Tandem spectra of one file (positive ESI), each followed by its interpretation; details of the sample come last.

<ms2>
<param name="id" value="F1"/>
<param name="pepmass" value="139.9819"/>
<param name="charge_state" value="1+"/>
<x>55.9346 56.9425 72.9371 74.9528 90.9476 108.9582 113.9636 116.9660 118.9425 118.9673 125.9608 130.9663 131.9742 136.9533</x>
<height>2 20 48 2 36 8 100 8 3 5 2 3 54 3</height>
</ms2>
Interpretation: Reads as inorganic or metal-containing ion. Estimated probability 0.80. Retention 1 s.

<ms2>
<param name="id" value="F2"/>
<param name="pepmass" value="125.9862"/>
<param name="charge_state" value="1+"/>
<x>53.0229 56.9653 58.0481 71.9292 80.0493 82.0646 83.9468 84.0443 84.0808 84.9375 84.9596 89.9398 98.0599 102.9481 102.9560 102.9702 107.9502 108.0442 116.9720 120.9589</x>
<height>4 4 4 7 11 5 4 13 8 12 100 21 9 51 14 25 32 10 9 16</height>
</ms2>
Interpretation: Reads as inorganic or metal-containing ion. Estimated probability 0.80. Retention 2 s.

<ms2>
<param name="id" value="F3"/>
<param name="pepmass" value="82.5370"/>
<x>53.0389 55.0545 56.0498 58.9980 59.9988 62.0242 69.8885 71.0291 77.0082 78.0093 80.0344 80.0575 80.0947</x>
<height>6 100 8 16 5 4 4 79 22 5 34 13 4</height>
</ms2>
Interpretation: No formula scored well. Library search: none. Retention 3 s.

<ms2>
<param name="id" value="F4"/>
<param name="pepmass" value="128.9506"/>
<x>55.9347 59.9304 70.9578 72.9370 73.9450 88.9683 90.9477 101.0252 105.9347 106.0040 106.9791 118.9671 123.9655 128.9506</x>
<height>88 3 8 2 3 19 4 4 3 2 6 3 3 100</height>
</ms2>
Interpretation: Reads as inorganic or metal-containing ion. Estimated probability 0.80. Retention 3 s.

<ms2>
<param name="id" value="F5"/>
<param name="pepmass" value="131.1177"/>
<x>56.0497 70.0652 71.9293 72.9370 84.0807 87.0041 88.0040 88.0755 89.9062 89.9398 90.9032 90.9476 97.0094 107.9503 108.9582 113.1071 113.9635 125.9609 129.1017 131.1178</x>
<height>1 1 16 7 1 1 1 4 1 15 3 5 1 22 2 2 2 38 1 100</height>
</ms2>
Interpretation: The ion is C6H15N2O+. Retention 4 s.

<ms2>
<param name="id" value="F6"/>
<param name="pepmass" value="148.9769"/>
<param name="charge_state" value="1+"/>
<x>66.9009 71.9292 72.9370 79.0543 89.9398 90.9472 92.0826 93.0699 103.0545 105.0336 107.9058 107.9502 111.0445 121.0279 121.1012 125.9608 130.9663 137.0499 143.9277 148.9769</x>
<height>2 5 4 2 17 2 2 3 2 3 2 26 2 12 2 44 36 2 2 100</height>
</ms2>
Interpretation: Reads as inorganic or metal-containing ion. Estimated probability 0.80. Retention 4 s.

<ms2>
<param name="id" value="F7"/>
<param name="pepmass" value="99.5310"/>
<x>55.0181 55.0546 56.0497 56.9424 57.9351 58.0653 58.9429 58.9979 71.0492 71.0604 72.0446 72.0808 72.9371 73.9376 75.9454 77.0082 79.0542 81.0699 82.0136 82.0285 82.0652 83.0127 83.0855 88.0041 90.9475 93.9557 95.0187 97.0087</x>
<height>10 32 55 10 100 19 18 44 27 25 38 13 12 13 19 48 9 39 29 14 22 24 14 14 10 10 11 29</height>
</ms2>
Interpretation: No formula scored well. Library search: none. Retention 5 s.

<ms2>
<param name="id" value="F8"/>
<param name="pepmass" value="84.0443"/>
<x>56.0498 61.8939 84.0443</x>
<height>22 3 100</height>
<annotation>"C3H6N+ (CO lost)" "" "precursor"</annotation>
</ms2>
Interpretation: C4H6NO+; most likely C4H5NO as [M+H]+. No structure assigned. Estimated probability 0.86. Retention 6 s.

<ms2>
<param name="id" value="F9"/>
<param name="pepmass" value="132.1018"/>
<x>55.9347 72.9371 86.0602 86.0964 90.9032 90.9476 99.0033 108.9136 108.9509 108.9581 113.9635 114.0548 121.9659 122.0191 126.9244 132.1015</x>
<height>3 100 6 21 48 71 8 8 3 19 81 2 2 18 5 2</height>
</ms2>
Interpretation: The ion is C6H14NO2+. Much of the strong signal is not assigned to this ion. Retention 6 s.

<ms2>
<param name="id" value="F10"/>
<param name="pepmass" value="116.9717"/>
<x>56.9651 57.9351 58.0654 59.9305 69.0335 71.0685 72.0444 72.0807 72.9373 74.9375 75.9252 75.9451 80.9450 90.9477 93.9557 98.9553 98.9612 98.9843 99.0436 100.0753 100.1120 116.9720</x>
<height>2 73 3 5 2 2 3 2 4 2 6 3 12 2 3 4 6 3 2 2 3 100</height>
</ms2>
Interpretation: Reads as inorganic or metal-containing ion. Estimated probability 0.80. Retention 7 s.

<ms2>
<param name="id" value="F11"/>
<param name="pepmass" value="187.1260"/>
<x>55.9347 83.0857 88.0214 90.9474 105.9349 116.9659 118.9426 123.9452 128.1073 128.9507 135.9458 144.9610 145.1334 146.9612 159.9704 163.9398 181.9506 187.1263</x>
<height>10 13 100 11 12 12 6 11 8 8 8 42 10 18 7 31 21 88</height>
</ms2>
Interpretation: Best ion formula, uncertain: C9H19N2S+. This spectrum alone may not be enough to confirm it. Retention 7 s.

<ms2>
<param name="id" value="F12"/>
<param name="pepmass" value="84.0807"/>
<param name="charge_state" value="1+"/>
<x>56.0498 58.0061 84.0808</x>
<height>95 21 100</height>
<annotation>"C3H6N+ (C2H4 lost)" "" "precursor"</annotation>
</ms2>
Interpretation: The ion is C5H10N+. A better scan would help confirm this. Estimated probability 0.98. Retention 8 s.
Ranked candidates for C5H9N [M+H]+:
- Pentanenitrile, CCCCC#N 0.11
- 2-Methylbutyronitrile, CCC(C)C#N 0.05
- something else 0.84

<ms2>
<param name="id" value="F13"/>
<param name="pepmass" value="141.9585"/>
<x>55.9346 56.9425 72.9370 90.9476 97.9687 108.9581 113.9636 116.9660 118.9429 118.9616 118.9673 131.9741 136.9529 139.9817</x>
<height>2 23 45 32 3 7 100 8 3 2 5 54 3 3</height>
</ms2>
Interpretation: Reads as inorganic or metal-containing ion. Estimated probability 0.80. Retention 8 s.

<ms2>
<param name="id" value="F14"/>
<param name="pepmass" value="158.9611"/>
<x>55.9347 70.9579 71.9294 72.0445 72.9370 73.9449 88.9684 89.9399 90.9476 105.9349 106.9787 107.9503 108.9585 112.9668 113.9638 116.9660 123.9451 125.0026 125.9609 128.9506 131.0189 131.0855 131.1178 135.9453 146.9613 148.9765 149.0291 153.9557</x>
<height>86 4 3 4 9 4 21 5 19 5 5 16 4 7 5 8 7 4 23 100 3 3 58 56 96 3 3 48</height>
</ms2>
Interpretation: Reads as inorganic or metal-containing ion. Estimated probability 0.80. Retention 8 s.

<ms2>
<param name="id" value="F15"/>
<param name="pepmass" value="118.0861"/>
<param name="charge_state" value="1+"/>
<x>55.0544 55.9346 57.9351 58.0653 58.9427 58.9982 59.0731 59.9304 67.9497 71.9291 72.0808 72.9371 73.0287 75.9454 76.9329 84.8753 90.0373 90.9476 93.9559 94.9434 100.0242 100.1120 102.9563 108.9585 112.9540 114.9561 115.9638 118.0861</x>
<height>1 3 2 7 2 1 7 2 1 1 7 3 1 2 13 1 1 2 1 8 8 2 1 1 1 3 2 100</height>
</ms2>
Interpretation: The ion is C5H12NO2+. Retention 9 s.

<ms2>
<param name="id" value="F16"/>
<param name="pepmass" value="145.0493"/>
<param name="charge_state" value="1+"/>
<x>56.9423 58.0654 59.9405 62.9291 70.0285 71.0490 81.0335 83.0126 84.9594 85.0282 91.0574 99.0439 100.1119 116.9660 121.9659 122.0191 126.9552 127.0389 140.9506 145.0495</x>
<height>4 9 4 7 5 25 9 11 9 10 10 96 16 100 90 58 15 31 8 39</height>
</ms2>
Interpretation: The ion is C6H9O4+. Much of the strong signal is not assigned to this ion. Retention 9 s.

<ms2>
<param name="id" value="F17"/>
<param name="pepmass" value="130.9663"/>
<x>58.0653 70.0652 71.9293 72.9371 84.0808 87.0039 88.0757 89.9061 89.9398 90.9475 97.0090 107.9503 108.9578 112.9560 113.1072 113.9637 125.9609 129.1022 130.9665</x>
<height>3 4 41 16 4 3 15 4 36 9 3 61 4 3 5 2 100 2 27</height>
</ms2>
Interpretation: Reads as inorganic or metal-containing ion. Estimated probability 0.80. Retention 11 s.

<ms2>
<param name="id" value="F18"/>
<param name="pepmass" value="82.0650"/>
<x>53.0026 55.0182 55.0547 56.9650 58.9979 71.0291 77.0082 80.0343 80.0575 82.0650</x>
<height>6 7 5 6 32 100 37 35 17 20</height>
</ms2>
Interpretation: The ion is C5H8N+. This ion alone may not settle the call. Much of the strong signal is not assigned to this ion. Retention 11 s.

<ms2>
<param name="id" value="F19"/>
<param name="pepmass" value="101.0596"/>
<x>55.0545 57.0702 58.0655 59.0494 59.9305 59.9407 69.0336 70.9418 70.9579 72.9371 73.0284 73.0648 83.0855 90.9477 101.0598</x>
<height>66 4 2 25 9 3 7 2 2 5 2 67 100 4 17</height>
<annotation>"C4H7+ (CH2O2 lost)" "" "" "C3H7O+ (C2H2O lost)" "" "" "C4H5O+ (CH4O lost)" "" "" "" "" "C4H9O+ (CO lost)" "" "" "precursor"</annotation>
</ms2>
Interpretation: C5H9O2+; most likely C5H8O2 as [M+H]+. No structure assigned. Estimated probability 0.99. Retention 12 s.
Ranked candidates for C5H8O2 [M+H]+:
- Methyl methacrylate, C=C(C)C(=O)OC 0.20
- Tiglic acid, CC=C(C)C(=O)O 0.05
- something else 0.75

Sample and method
Sample origin: Homo sapiens
Material: serum
Method: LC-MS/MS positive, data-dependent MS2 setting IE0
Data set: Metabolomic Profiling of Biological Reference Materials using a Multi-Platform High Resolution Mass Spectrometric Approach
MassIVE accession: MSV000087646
